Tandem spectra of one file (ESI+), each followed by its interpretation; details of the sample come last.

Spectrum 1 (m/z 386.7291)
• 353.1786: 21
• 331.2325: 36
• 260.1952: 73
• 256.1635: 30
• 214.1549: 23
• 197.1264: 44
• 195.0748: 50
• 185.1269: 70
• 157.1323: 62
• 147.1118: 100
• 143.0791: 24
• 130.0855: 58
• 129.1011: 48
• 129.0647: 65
By mass alone: 129.0647 C5H9N2O2+. No confident formula. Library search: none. Elutes at 144 s.

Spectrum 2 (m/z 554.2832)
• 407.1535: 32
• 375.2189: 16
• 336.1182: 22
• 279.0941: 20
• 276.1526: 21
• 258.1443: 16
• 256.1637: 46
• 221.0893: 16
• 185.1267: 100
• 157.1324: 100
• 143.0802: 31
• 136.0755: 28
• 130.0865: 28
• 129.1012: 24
By mass alone: 143.0802 C6H11N2O2+, 136.0755 C8H10NO+, 130.0865 C6H12NO2+. No confident formula. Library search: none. Elutes at 145 s.

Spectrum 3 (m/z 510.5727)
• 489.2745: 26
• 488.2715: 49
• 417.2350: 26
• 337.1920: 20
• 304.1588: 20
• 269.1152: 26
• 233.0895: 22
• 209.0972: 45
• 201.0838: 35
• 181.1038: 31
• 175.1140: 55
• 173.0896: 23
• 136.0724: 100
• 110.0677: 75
No confident formula. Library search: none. Elutes at 147 s.

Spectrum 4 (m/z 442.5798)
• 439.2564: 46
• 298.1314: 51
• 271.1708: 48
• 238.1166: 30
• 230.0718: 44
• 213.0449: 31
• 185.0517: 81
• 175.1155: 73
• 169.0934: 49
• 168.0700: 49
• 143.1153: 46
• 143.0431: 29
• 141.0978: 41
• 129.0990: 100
By mass alone: 143.0431 C5H7N2O3+. No confident formula. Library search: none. Elutes at 148 s.

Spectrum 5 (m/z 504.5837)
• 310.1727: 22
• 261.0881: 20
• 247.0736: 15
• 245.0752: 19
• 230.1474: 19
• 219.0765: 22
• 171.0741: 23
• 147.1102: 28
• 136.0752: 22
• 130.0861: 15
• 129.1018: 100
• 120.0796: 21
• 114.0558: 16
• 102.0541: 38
By mass alone: 130.0861 C6H12NO2+, 120.0796 C8H10N+, 102.0541 C4H8NO2+. No confident formula. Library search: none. Elutes at 151 s.

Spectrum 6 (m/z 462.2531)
• 414.2654: 57
• 317.2131: 38
• 274.1853: 37 "C11H24N5O3+"
• 260.1947: 51 "C12H26N3O3+"
• 244.1279: 58 "C10H18N3O4+"
• 219.1319: 100 "C9H19N2O4+"
• 216.1346: 36
• 186.1236: 42 "C8H16N3O2+"
• 175.1154: 37
• 173.0893: 78
• 169.1015: 36
• 145.0596: 41 "C5H9N2O3+"
• 129.1016: 54 "C6H13N2O+"
• 120.0812: 52 "C8H10N+"
C19H36N5O8+; most likely C19H35N5O8 as [M+H]+. No structure assigned. This scan alone may not settle the call. Elutes at 152 s.

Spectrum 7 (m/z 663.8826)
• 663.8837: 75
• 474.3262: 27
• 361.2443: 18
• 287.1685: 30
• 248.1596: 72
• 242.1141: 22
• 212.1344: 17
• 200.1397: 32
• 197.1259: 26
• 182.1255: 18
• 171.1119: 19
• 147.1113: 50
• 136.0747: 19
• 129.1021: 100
By mass alone: 147.1113 C6H15N2O2+, 129.1021 C6H13N2O+. No confident formula. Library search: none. Elutes at 153 s.

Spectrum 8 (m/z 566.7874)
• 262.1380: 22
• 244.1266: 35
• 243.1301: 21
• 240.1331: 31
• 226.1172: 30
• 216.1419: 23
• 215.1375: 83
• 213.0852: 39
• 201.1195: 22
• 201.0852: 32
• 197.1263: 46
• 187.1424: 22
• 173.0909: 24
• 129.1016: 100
No confident formula. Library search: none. Elutes at 155 s.

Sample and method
Organism or sample type: Homo sapiens
Acquired on: maXis
Sample: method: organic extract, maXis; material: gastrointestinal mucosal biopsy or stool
Project: Human dataset
MassIVE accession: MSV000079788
